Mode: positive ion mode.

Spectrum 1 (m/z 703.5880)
strong, above 20% of base peak at m/z 703.5850 [C44H79O6+ precursor].
weak, below 20% at m/z 197.0774,419.3131 [C26H43O4+],420.2924,463.3739 [C29H51O4+],701.5849,701.6265.
Interpretation: Tentative composition C44H79O6+. tR 10.8 min.

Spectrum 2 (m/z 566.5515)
strong, above 20% of base peak at m/z 282.2779 [C18H36NO+],300.2906.
weak, below 20% at m/z 170.1514,184.1689,198.1815,212.1985,240.2376,254.2458,268.2589,269.2700,283.2809,284.2834,296.2955,301.2948.
Interpretation: Tentative composition C36H72NO3+. This scan alone may not settle the call. tR 8.7 min.

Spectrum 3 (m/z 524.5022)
strong, above 20% of base peak at m/z 240.2305 [C15H30NO+].
weak, below 20% at m/z 156.1343,170.1536,184.1655,195.1681,198.1848,198.2174,212.1964,226.2127,241.2342,258.2419 [C15H32NO2+],259.2433,522.6003.
Interpretation: Tentative composition C33H66NO3+. This scan alone may not settle the call. tR 8.5 min.

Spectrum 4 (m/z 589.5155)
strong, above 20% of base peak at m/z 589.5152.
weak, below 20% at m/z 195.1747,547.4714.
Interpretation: Composition C36H70NaO4+; not identified further. Another ion of the same compound would help confirm this. tR 9.9 min.

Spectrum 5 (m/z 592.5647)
strong, above 20% of base peak at m/z 308.2936 [C20H38NO+],310.3087 [C20H40NO+].
weak, below 20% at m/z 156.1353,170.1523 [C10H20NO+],198.1847 [C12H24NO+],224.2004,254.2463 [C16H32NO+],309.2985,311.3151,328.3199 [C20H42NO2+],338.3405 [C22H44NO+],589.4331,589.5319,590.4296,590.5354.
Interpretation: [M+H]+ of C38H73NO3; a weak lead is 2-[[(Z)-octadec-9-enoyl]amino]ethyl octadecanoate, CCCCCCCCC=CCCCCCCCC(=O)NCCOC(=O)CCCCCCCCCCCCCCCCC or something close to it. Likely class: Fatty Acyls. tR 9.5 min.
Ranked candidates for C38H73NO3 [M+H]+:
2-[[(Z)-octadec-9-enoyl]amino]ethyl octadecanoate, CCCCCCCCC=CCCCCCCCC(=O)NCCOC(=O)CCCCCCCCCCCCCCCCC (36%)
N-(2-hydroxyethyl)-N-[(Z)-octadec-9-enoyl]octadecanamide, CCCCCCCCC=CCCCCCCCC(=O)N(CCO)C(=O)CCCCCCCCCCCCCCCCC (13%)
other (51%)

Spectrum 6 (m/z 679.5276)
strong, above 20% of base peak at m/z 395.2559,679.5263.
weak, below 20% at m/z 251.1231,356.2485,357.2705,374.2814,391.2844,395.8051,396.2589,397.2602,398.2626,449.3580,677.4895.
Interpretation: Tentative composition C42H72NaO5+. Another ion of the same compound would help confirm this. tR 7.4 min.

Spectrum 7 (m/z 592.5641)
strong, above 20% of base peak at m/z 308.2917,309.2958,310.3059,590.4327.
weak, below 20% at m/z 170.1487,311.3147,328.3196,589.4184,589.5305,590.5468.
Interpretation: [M+H]+ of C38H73NO3; a weak lead is 2-[[(Z)-octadec-9-enoyl]amino]ethyl octadecanoate, CCCCCCCCC=CCCCCCCCC(=O)NCCOC(=O)CCCCCCCCCCCCCCCCC or something close to it. Much of the strong signal is not assigned to this ion. tR 9.4 min.

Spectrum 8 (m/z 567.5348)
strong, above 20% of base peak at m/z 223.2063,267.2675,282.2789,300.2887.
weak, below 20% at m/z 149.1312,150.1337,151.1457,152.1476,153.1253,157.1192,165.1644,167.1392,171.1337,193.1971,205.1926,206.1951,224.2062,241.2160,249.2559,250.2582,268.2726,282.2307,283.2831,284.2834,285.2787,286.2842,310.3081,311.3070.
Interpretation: Composition C36H71O4+; not identified further. This scan alone may not settle the call. Much of the strong signal is not assigned to this ion. tR 9.7 min.

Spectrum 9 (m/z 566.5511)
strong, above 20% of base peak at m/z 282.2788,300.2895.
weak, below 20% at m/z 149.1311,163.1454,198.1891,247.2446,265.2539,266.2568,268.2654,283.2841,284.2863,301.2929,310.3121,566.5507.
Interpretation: Tentative composition C36H72NO3+. The call may need more than this one scan. tR 9.5 min.

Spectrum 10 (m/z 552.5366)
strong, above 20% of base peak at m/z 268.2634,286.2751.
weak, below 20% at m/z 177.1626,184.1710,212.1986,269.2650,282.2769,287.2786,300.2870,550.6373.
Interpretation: Tentative composition C35H70NO3+. This scan alone may not settle the call. tR 8.2 min.

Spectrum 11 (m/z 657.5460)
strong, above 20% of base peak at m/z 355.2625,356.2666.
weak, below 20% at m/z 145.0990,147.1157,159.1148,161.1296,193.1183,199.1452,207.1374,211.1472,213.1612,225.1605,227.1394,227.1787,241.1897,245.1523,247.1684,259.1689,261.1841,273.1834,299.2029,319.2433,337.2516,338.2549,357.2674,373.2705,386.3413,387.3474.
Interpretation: Tentative composition C42H73O5+. Another ion of the same compound would help confirm this. tR 7.4 min.

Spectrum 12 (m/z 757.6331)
strong, above 20% of base peak at m/z 757.6307 [C48H85O6+ precursor].
weak, below 20% at m/z 473.3597 [C30H49O4+],474.3638,587.4983 [C38H67O4+],588.5147.
Interpretation: Tentative composition C48H85O6+. tR 10.8 min.
Ranked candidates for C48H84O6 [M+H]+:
CCCCCCCCCCCCCCCCCC(=O)OCC1(COC(=O)CCCCCCCCCCCCCCCCC)COC(c2ccccc2)OC1 (24%)
other (76%)

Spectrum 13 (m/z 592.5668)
strong, above 20% of base peak at m/z 308.2940 [C20H38NO+],309.2977.
weak, below 20% at m/z 149.1308,154.1215,156.1372,161.1292,168.1381,170.1524,184.1709,196.1694,198.1846,212.1959,226.2147,227.2208,245.2243,252.2298,263.2292,282.2755,310.3084 [C20H40NO+],311.3116,326.3064,328.3204,338.3385,589.4231,589.5381,590.4296,590.5442.
Interpretation: Ion C38H74NO3+, likely [M+H]+ of C38H73NO3; structure open. Likely class: Fatty Acyls. tR 9.6 min.
Ranked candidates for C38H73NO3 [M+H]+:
2-[[(Z)-octadec-9-enoyl]amino]ethyl octadecanoate, CCCCCCCCC=CCCCCCCCC(=O)NCCOC(=O)CCCCCCCCCCCCCCCCC (36%)
N-(2-hydroxyethyl)-N-[(Z)-octadec-9-enoyl]octadecanamide, CCCCCCCCC=CCCCCCCCC(=O)N(CCO)C(=O)CCCCCCCCCCCCCCCCC (13%)
other (51%)

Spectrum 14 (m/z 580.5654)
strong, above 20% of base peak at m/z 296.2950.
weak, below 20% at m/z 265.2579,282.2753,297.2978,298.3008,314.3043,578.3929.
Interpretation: Composition C37H74NO3+; not identified further. tR 10.1 min.

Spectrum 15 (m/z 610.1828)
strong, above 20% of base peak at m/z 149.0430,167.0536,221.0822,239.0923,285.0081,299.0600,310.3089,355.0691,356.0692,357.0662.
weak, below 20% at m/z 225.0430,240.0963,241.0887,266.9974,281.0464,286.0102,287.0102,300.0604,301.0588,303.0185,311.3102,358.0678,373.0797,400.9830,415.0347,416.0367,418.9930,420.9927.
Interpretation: Reads as siloxane background ion. tR 7.5 min.

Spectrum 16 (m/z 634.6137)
strong, above 20% of base peak at m/z 350.3406 [C23H44NO+],351.3448.
weak, below 20% at m/z 184.1678,212.1938,252.2283,254.2465,268.2620 [C17H34NO+],352.3572,353.3586.
Interpretation: Tentative composition C41H80NO3+. tR 9.5 min.

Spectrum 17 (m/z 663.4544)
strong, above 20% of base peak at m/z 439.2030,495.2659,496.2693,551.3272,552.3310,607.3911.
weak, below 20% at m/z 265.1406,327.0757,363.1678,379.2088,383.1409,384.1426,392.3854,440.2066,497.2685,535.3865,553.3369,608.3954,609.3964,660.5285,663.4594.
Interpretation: Composition C42H64O4P+; not identified further. tR 7.6 min.

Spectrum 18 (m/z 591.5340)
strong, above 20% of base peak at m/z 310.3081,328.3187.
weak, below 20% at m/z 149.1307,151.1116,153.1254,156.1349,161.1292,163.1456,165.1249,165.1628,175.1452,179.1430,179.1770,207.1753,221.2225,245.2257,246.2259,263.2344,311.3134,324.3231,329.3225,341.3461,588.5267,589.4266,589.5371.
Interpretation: Tentative composition C38H71O4+. Much of the strong signal is not assigned to this ion. tR 9.1 min.

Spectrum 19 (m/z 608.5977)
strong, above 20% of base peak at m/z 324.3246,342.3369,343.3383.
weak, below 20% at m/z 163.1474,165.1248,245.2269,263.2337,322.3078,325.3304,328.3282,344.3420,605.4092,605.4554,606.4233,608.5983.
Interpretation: Composition C39H78NO3+; not identified further. tR 9.6 min.

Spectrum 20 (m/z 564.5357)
strong, above 20% of base peak at m/z 282.2782 [C18H36NO+].
weak, below 20% at m/z 147.1161 [C11H15+],151.1503,156.1381,161.1323,165.1612,175.1456,179.1779 [C13H23+],184.1633,193.1555,198.1847 [C12H24NO+],226.2162,245.2242 [C18H29+],246.2268,263.2344 [C18H31O+],264.2380,268.2628,280.2633,281.2870,283.2820,299.3048,300.2885 [C18H38NO2+],301.2900,310.3093 [C20H40NO+],561.3939,561.5021,562.3962,562.5113.
Interpretation: Ion C36H70NO3+, likely [M+H]+ of C36H69NO3; structure open. tR 8.6 min.

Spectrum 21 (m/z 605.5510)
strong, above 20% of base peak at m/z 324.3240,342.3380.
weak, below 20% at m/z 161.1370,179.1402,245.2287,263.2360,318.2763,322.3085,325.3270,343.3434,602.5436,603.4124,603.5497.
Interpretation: Composition C39H73O4+; not identified further. This scan alone may not settle the call. Much of the strong signal is not assigned to this ion. tR 9.6 min.

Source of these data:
MS platform: maXis
Method: LC-MS/MS, maXis Q-ToF, positive mode
Material: synthetic acyl ester mixture with fatty acid C18:0
Run type: standard
Study: Synthetic mixtures of acyl esters
Tags: acyl esters, lipid
MassIVE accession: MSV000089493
